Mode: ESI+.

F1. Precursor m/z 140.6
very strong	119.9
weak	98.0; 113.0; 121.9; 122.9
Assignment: Likely inorganic or metal-containing ion. Estimated probability 0.65. It comes off at 531 s.

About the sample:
Source given for the study: sea water
MS platform: TSQ Vantage (Thermo Scientific)
Material: surface seawater
Method: reverse phase LC, TSQ Vantage SRM, ESI
Setting: coastal bay, surface water
Project: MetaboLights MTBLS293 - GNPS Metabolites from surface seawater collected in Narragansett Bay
